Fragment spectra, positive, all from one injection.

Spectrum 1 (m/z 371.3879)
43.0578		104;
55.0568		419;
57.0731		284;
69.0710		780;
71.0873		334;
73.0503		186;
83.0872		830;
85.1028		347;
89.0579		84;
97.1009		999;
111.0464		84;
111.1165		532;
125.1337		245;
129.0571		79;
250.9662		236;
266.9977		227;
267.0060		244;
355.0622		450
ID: C24H51O2+; most likely C24H50O2 as [M+H]+. No structure assigned. Much of the strong signal is not assigned to this ion. Eluted at 9.6 min.

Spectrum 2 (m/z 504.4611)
71.0860		36;
81.0712		24;
83.0867		30;
85.1015		38;
93.0690		20;
95.0852		23;
97.1025		29;
109.1015		24;
121.0994		26;
135.1176		37;
149.1317		27;
167.1438		22;
359.3663		54 [C26H47+];
377.3782		127 [C26H49O+];
395.3911		63 [C26H51O2+];
451.4174		107 [C29H55O3+ (loss of 2 H2O + NH3)];
469.3494		21;
469.4258		999 [C29H57O4+ (loss of H2O + NH3)]
ID: C29H62NO5+; most likely C29H58O5 as [M+NH4]+. No structure assigned. Eluted at 9.6 min.

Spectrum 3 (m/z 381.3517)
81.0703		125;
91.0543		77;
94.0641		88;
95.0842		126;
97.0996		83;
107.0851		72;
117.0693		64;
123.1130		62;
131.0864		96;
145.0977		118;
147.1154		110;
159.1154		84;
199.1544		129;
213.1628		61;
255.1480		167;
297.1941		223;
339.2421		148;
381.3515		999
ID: By mass alone: 131.0864 C10H11+, 91.0543 C7H7+, 81.0703 C6H9+. Possible markers: 91.0543 (benzyl or tropylium). Eluted at 9.6 min.

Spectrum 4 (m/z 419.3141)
57.0717		100;
71.0874		441;
81.0696		51 [C6H9+];
85.1010		267 [C6H13+];
97.1002		75 [C7H13+];
119.0489		28;
127.1499		206;
129.0699		86 [C10H9+];
131.0833		29;
133.0978		58;
149.0228		999 [C8H5O3+];
183.0972		51;
183.1163		51 [C14H15+];
312.1464		67;
355.3084		48;
365.3248		121;
401.3396		101;
402.2243		25
ID: Likely Diisononyl phthalate, CC(C)CCCCCCOC(=O)c1ccccc1C(=O)OCCCCCCC(C)C or a close isomer (C26H42O4, [M+H]+). Likely class: Benzene and substituted derivatives. A better scan would help confirm this. Eluted at 9.6 min.
Chance of each structure for C26H42O4 [M+H]+: Diisononyl phthalate, CC(C)CCCCCCOC(=O)c1ccccc1C(=O)OCCCCCCC(C)C: 71%; Bis(3,5,5-trimethylhexyl) phthalate, CC(CCOC(=O)c1ccccc1C(=O)OCCC(C)CC(C)(C)C)CC(C)(C)C: 7%; none of these: 22%

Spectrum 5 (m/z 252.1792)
41.0457		157;
43.0199		64;
45.0357		312;
55.0545		109 [C4H7+];
57.0720		74;
59.0541		38;
73.0297		999 [C3H5O2+];
89.0594		311 [C4H9O2+];
101.0602		25;
101.0974		99 [C6H13O+];
117.0525		53;
133.0835		211;
133.0931		28;
207.1576		247 [C10H23O4+ (loss of CH3NO)]
ID: Tentatively 2-[2-(2-butoxyethoxy)ethoxy]ethyl formate, CCCCOCCOCCOCCOC=O (C11H22O5, [M+NH4]+). Eluted at 9.6 min.
Chance of each structure for C11H22O5 [M+NH4]+: 2-[2-(2-butoxyethoxy)ethoxy]ethyl formate, CCCCOCCOCCOCCOC=O: 59%; none of these: 41%

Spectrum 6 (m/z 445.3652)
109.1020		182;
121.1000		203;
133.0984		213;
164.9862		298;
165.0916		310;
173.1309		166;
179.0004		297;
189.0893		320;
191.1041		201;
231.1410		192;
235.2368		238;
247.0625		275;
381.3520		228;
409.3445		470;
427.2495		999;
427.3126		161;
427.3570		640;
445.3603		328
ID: Ion formula probably C29H49O3+. A better scan would help confirm this. Eluted at 9.6 min.

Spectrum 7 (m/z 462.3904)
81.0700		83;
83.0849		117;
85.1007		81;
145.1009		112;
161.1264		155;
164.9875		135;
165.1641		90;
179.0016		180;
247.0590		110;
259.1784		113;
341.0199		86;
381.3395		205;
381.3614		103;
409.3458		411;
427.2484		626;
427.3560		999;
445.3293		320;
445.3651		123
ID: Mass differences fit NH3 to 445.3651, H2O + NH3 to 427.3560. By mass alone: 165.1641 C12H21+, 85.1007 C6H13+, 83.0849 C6H11+, 81.0700 C6H9+. Eluted at 9.6 min.

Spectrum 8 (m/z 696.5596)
86.0977		246 [C5H12N+];
203.1391		100 [C9H19N2O3+];
245.1835		346;
407.3623		84;
415.3594		235 [C28H47O2+];
435.3599		250 [C26H47N2O3+];
449.3728		92;
452.3857		97 [C26H50N3O3+];
453.3660		141;
548.4492		87;
566.4532		388;
651.5010		79 [C36H67N4O6+ (loss of C2H7N)];
651.5267		79;
660.5966		144;
678.4957		86;
678.5931		394;
679.5316		999 [C38H71N4O6+ (loss of NH3)];
679.5835		98
ID: C38H74N5O6+; most likely C38H70N4O6 as [M+NH4]+. No structure assigned. A better scan would help confirm this. Eluted at 9.7 min.

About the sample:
Source given for the study: unidentified soil organisms
Mass spectrometer: TripleTOF 5600
Sample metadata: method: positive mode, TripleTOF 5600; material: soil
Data set: Nitrogen deposition soil samples
